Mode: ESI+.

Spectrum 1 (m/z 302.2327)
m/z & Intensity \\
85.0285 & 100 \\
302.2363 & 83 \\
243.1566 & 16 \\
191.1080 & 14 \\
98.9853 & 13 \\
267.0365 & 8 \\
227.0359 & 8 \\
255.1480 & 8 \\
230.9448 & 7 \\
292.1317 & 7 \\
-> Low-mass fragments fit 85.0285 C4H5O2+. RT 281 s.

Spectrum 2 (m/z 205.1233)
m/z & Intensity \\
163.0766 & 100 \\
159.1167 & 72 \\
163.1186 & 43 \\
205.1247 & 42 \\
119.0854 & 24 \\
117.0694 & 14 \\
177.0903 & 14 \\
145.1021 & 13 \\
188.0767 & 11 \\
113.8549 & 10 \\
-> [M+H-H2O]+ of C13H18O3, probably 2-Hydroxyibuprofen, CC(C(=O)O)c1ccc(CC(C)(C)O)cc1. Likely class: Phenylpropanoic acids. A better scan would help confirm this. RT 284 s.
Ranked candidates for C13H18O3 [M+H-H2O]+: 2-Hydroxyibuprofen, CC(C(=O)O)c1ccc(CC(C)(C)O)cc1 0.86; 1-Hydroxyibuprofen, CC(C(=O)O)c1ccc(C(O)C(C)C)cc1 0.03; other 0.11
Assigned peaks: 117.0694 C9H9+ (loss of C4H8O2); 119.0854 C9H11+ (loss of C4H6O2); 145.1021 C11H13+ (loss of C2H4O2); 159.1167 C12H15+ (loss of CH2O2); 163.0766 C10H11O2+ (loss of C3H6); 205.1247 C13H17O2+ (precursor)

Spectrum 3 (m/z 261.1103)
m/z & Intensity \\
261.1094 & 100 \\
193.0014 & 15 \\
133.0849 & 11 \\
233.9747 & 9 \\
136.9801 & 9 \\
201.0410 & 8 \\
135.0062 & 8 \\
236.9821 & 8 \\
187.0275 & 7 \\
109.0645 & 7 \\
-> Ion formula probably C13H18NaO4+. A better scan would help confirm this. RT 305 s.

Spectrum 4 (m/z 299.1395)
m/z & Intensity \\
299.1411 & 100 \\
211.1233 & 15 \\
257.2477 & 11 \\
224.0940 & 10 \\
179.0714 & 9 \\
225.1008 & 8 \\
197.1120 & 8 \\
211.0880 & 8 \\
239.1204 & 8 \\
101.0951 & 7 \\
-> Likely formula C17H18N2O3 ([M+H]+, ion C17H19N2O3+). RT 285 s.

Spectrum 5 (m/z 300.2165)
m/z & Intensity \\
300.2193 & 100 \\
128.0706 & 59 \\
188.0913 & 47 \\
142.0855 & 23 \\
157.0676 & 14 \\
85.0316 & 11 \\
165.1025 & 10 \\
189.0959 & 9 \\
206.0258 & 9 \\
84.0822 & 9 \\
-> Low-mass fragments fit 128.0706 C6H10NO2+. RT 300 s.

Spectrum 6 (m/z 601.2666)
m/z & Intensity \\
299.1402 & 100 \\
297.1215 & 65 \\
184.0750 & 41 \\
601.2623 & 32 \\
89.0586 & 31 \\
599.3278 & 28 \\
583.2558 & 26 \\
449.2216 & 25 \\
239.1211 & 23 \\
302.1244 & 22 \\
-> Precursor loses H2O to 583.2558. RT 303 s.

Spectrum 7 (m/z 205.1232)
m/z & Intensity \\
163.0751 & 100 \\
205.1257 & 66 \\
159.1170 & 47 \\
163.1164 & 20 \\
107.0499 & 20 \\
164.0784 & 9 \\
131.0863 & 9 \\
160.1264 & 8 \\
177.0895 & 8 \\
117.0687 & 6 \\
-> Precursor loses C3H6 to 163.0751, CH2O2 to 159.1170. Candidate ion formulas, none certain: C13H17O2+ (43% of fragment height). Under C13H17O2+: main product ions: 163.0751 C10H11O2+, 159.1170 C12H15+, 131.0863 C10H11+, 107.0499 C7H7O+. RT 281 s.

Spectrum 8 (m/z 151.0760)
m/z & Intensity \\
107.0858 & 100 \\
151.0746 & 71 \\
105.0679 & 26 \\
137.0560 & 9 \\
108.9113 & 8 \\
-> Likely formula C9H10O2 ([M+H]+, ion C9H11O2+). RT 290 s.
Ranked candidates for C9H10O2 [M+H]+: Hydrocinnamic acid, O=C(O)CCc1ccccc1 0.48; 3,5-dimethylbenzoic acid, Cc1cc(C)cc(C(=O)O)c1 0.05; other 0.47
Assigned peaks: 107.0858 C8H11+ (loss of CO2); 151.0746 C9H11O2+ (precursor)

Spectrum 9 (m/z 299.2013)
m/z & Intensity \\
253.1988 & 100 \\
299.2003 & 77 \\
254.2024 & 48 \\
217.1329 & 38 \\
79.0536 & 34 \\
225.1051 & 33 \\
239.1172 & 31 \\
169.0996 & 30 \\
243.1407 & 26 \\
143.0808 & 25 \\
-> Ion formula probably C20H27O2+. RT 291 s.

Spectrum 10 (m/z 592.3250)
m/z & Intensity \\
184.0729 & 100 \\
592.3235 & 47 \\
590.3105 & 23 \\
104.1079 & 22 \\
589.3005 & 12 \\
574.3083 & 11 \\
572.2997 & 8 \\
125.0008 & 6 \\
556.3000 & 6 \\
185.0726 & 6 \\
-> Likely formula C28H50NO10P ([M+H]+, ion C28H51NO10P+). Likely class: Fatty Acyls. RT 309 s.
Ranked candidates for C28H50NO10P [M+H]+: 2-(prostaglandin H2)-glycero-3-phosphocholine, CCCCCC(O)C=CC1C2CC(OO2)C1CC=CCCCC(=O)OC(CO)COP(=O)([O-])OCC[N+](C)(C)C 0.39; 2-(prostaglandin E2)-glycero-3-phosphocholine, CCCCCC(O)C=CC1C(O)CC(=O)C1CC=CCCCC(=O)OC(CO)COP(=O)([O-])OCC[N+](C)(C)C 0.35; other 0.26
Assigned peaks: 104.1079 C5H14NO+; 125.0008 C2H6O4P+; 184.0729 C5H15NO4P+; 592.3235 C28H51NO10P+ (precursor)

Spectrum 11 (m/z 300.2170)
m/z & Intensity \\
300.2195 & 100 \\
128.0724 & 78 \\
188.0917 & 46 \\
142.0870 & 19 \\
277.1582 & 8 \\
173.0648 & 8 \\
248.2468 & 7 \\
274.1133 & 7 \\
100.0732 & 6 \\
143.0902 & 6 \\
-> Low-mass fragments fit 142.0870 C7H12NO2+. RT 299 s.

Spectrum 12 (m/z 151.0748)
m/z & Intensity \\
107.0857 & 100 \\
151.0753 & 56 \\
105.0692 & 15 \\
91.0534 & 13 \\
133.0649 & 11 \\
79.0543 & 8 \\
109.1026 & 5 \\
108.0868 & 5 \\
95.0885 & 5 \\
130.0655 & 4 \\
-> Likely formula C9H10O2 ([M+H]+, ion C9H11O2+). A better scan would help confirm this. RT 287 s.
Ranked candidates for C9H10O2 [M+H]+: 3,4-Dimethylbenzoic acid, Cc1ccc(C(=O)O)cc1C 0.08; 3,5-dimethylbenzoic acid, Cc1cc(C)cc(C(=O)O)c1 0.04; other 0.88
Assigned peaks: 79.0543 C6H7+ (loss of C3H4O2); 91.0534 C7H7+ (loss of C2H4O2); 105.0692 C8H9+ (loss of CH2O2); 107.0857 C8H11+ (loss of CO2); 133.0649 C9H9O+ (loss of H2O); 151.0753 C9H11O2+ (precursor)

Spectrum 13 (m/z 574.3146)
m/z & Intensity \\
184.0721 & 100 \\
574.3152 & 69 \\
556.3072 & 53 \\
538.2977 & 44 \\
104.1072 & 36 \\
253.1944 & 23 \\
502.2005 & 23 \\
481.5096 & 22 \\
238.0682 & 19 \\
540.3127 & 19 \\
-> Ion formula probably C28H49NO9P+. RT 301 s.

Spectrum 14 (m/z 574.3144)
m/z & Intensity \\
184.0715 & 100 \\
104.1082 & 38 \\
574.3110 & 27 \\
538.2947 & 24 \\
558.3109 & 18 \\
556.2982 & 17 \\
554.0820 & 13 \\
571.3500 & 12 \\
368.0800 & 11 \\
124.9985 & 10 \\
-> Ion formula probably C28H49NO9P+. RT 303 s.

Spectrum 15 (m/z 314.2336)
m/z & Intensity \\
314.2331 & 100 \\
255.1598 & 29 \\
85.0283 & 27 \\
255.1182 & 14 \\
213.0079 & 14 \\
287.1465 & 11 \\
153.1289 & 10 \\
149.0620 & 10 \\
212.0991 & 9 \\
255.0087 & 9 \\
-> Ion formula probably C17H32NO4+. RT 296 s.

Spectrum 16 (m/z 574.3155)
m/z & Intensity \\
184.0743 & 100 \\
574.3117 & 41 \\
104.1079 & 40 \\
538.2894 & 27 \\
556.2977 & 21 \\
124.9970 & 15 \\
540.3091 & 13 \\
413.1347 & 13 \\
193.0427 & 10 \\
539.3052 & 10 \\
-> Ion formula probably C28H49NO9P+. RT 302 s.
Assigned peaks: 104.1079 C5H14NO+; 184.0743 C5H15NO4P+; 574.3117 C28H49NO9P+ (precursor)

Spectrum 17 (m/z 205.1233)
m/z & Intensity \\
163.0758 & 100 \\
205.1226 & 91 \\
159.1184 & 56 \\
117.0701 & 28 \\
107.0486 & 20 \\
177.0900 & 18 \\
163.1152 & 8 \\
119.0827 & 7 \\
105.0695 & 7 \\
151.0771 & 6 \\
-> Ion formula probably C13H17O2+. A better scan would help confirm this. RT 283 s.
Assigned peaks: 105.0695 C8H9+; 107.0486 C7H7O+ (loss of C6H10O); 117.0701 C9H9+ (loss of C4H8O2); 163.0758 C10H11O2+ (loss of C3H6); 205.1226 C13H17O2+ (precursor)

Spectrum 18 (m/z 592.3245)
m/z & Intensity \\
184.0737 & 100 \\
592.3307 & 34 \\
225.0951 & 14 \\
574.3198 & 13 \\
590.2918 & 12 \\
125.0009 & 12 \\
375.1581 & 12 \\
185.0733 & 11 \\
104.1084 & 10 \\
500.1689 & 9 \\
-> Likely formula C28H50NO10P ([M+H]+, ion C28H51NO10P+). RT 279 s.
Ranked candidates for C28H50NO10P [M+H]+: 2-(prostaglandin H2)-glycero-3-phosphocholine, CCCCCC(O)C=CC1C2CC(OO2)C1CC=CCCCC(=O)OC(CO)COP(=O)([O-])OCC[N+](C)(C)C 0.37; 2-(prostaglandin E2)-glycero-3-phosphocholine, CCCCCC(O)C=CC1C(O)CC(=O)C1CC=CCCCC(=O)OC(CO)COP(=O)([O-])OCC[N+](C)(C)C 0.36; other 0.27
Assigned peaks: 125.0009 C2H6O4P+; 184.0737 C5H15NO4P+; 375.1581 C17H28O7P+; 592.3307 C28H51NO10P+ (precursor)

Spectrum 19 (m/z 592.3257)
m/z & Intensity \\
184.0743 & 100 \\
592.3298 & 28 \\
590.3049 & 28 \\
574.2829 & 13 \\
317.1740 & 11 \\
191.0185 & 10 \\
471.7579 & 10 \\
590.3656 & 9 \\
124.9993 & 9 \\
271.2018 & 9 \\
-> Likely formula C28H50NO10P ([M+H]+, ion C28H51NO10P+). Likely class: Fatty Acyls. RT 307 s.
Ranked candidates for C28H50NO10P [M+H]+: 2-(prostaglandin H2)-glycero-3-phosphocholine, CCCCCC(O)C=CC1C2CC(OO2)C1CC=CCCCC(=O)OC(CO)COP(=O)([O-])OCC[N+](C)(C)C 0.39; 2-(prostaglandin E2)-glycero-3-phosphocholine, CCCCCC(O)C=CC1C(O)CC(=O)C1CC=CCCCC(=O)OC(CO)COP(=O)([O-])OCC[N+](C)(C)C 0.32; other 0.29
Assigned peaks: 124.9993 C2H6O4P+; 184.0743 C5H15NO4P+; 191.0185 C6H7O7+; 592.3298 C28H51NO10P+ (precursor)

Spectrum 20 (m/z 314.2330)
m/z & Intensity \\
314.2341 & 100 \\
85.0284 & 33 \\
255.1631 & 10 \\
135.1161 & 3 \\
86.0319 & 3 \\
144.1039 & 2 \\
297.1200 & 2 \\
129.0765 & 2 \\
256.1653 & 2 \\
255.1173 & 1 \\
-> Composition C17H32NO4+; not identified further. Likely class: Fatty Acyls. A better scan would help confirm this. RT 305 s.
Assigned peaks: 85.0284 C4H5O2+; 135.1161 C10H15+; 314.2341 C17H32NO4+ (precursor)

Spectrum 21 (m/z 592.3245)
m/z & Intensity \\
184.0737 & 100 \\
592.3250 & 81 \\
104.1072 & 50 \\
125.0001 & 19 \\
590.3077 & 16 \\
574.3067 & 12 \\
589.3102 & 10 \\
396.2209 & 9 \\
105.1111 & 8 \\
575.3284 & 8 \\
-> Likely formula C28H50NO10P ([M+H]+, ion C28H51NO10P+). RT 311 s.
Ranked candidates for C28H50NO10P [M+H]+: 2-(prostaglandin H2)-glycero-3-phosphocholine, CCCCCC(O)C=CC1C2CC(OO2)C1CC=CCCCC(=O)OC(CO)COP(=O)([O-])OCC[N+](C)(C)C 0.39; 2-(prostaglandin E2)-glycero-3-phosphocholine, CCCCCC(O)C=CC1C(O)CC(=O)C1CC=CCCCC(=O)OC(CO)COP(=O)([O-])OCC[N+](C)(C)C 0.32; other 0.29
Assigned peaks: 104.1072 C5H14NO+; 125.0001 C2H6O4P+; 184.0737 C5H15NO4P+; 592.3250 C28H51NO10P+ (precursor)

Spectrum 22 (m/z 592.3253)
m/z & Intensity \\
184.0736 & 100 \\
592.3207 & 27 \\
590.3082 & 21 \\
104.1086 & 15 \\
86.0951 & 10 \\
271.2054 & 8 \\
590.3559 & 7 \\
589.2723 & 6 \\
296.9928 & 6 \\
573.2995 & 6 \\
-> Ion formula probably C28H51NO10P+. Likely class: Fatty Acyls. RT 309 s.
Ranked candidates for C28H50NO10P [M+H]+: 2-(prostaglandin H2)-glycero-3-phosphocholine, CCCCCC(O)C=CC1C2CC(OO2)C1CC=CCCCC(=O)OC(CO)COP(=O)([O-])OCC[N+](C)(C)C 0.39; 2-(prostaglandin E2)-glycero-3-phosphocholine, CCCCCC(O)C=CC1C(O)CC(=O)C1CC=CCCCC(=O)OC(CO)COP(=O)([O-])OCC[N+](C)(C)C 0.31; other 0.30
Assigned peaks: 184.0736 C5H15NO4P+; 271.2054 C19H27O+; 592.3207 C28H51NO10P+ (precursor)

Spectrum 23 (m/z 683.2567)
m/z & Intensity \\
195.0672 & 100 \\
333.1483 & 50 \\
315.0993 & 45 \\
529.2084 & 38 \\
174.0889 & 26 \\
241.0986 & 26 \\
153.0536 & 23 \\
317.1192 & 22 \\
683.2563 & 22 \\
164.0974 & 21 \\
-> Unknown. RT 304 s.

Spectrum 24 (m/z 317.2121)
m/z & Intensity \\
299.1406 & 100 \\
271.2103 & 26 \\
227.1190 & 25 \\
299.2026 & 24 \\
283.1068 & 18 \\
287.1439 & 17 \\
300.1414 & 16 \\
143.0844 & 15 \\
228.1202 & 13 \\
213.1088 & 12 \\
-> Composition C20H29O3+; not identified further. A better scan would help confirm this. Some main peaks are unassigned, so the spectrum may be mixed. RT 293 s.

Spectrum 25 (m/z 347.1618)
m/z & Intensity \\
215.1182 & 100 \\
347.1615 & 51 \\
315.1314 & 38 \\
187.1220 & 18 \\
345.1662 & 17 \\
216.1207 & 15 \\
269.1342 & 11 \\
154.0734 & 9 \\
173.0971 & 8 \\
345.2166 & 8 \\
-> Likely formula C18H22N2O5 ([M+H]+, ion C18H23N2O5+). A better scan would help confirm this. RT 280 s.
Ranked candidates for C18H22N2O5 [M+H]+: CCOC(=O)n1cc(CCNC(C)=O)c2cc(OC)c(C(C)=O)cc21 0.28; other 0.72
Assigned peaks: 173.0971 C12H13O+; 215.1182 C13H15N2O+; 347.1615 C18H23N2O5+ (precursor)

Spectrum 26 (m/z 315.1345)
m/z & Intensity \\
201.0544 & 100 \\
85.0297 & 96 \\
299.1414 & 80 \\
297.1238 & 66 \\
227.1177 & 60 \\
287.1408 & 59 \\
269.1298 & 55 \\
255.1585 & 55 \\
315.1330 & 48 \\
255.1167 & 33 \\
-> Ion formula probably C17H19N2O4+. RT 295 s.

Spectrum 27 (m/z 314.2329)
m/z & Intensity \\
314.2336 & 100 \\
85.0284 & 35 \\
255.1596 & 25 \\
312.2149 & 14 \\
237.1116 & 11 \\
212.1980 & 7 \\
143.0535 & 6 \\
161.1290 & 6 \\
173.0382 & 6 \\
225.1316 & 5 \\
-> Ion formula probably C17H32NO4+. RT 299 s.

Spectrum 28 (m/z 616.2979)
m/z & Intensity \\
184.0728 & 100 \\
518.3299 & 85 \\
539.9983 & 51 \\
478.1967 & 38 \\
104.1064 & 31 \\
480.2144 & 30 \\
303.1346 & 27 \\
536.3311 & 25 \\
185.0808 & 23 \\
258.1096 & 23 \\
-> Precursor loses HPO3 to 536.3311. Low-mass fragments fit 104.1064 C5H14NO+. Often a marker: 104.1064 (choline); isomers are possible. RT 282 s.

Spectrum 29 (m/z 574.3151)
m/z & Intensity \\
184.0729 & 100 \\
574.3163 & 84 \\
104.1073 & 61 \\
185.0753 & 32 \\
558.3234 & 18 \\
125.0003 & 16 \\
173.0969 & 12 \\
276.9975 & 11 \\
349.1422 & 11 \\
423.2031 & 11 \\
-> Ion formula probably C28H49NO9P+. RT 308 s.
Ranked candidates for C28H50NO10P [M+H-H2O]+: 2-(prostaglandin E2)-glycero-3-phosphocholine, CCCCCC(O)C=CC1C(O)CC(=O)C1CC=CCCCC(=O)OC(CO)COP(=O)([O-])OCC[N+](C)(C)C 0.10; 2-(prostaglandin H2)-glycero-3-phosphocholine, CCCCCC(O)C=CC1C2CC(OO2)C1CC=CCCCC(=O)OC(CO)COP(=O)([O-])OCC[N+](C)(C)C 0.09; other 0.81
Assigned peaks: 104.1073 C5H14NO+; 125.0003 C2H6O4P+; 173.0969 C12H13O+; 184.0729 C5H15NO4P+; 349.1422 C15H26O7P+; 574.3163 C28H49NO9P+ (precursor)

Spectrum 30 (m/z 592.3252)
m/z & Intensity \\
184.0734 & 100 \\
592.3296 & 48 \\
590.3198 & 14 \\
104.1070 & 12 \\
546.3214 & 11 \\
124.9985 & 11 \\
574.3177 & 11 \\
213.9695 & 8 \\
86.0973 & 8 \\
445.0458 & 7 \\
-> Likely formula C28H50NO10P ([M+H]+, ion C28H51NO10P+). RT 304 s.
Ranked candidates for C28H50NO10P [M+H]+: 2-(prostaglandin H2)-glycero-3-phosphocholine, CCCCCC(O)C=CC1C2CC(OO2)C1CC=CCCCC(=O)OC(CO)COP(=O)([O-])OCC[N+](C)(C)C 0.39; 2-(prostaglandin E2)-glycero-3-phosphocholine, CCCCCC(O)C=CC1C(O)CC(=O)C1CC=CCCCC(=O)OC(CO)COP(=O)([O-])OCC[N+](C)(C)C 0.35; other 0.26
Assigned peaks: 86.0973 C5H12N+; 104.1070 C5H14NO+; 184.0734 C5H15NO4P+; 546.3214 C27H49NO8P+ (loss of CH2O2); 592.3296 C28H51NO10P+ (precursor)

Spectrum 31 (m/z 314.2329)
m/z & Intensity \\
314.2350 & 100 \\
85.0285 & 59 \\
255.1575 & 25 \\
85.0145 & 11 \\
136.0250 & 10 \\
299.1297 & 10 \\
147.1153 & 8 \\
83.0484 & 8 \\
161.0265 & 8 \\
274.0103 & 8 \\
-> Low-mass fragments fit 85.0285 C4H5O2+. RT 298 s.

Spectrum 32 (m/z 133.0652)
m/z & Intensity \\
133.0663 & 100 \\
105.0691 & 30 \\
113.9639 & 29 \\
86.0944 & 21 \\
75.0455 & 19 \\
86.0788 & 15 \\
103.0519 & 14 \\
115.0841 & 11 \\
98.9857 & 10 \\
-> Composition C9H9O+; not identified further. A better scan would help confirm this. RT 289 s.

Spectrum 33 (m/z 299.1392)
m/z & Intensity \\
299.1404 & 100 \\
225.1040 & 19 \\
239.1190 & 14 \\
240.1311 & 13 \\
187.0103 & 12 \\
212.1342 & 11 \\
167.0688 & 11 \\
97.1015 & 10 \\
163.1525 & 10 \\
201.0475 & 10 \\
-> Ion formula probably C17H19N2O3+. RT 284 s.

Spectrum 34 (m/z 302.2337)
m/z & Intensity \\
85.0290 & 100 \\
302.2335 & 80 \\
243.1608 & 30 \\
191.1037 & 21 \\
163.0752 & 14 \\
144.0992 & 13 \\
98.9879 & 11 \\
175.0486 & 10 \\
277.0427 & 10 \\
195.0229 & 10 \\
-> Ion formula probably C16H32NO4+. Likely class: Fatty Acyls. RT 282 s.
Assigned peaks: 85.0290 C4H5O2+; 163.0752 C10H11O2+; 302.2335 C16H32NO4+ (precursor)

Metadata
Organism: Homo sapiens
Acquired on: maXis 4G
Preparation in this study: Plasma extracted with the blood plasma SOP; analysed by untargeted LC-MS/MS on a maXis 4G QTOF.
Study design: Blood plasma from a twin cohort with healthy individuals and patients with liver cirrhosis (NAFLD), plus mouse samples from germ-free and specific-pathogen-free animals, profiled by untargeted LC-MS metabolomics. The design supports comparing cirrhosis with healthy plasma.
Clinical group: healthy
Material: blood plasma
Data set: Nobel twin study blood plasma
Tags: blood, serum, twins, NAFLD, Cirrhosis
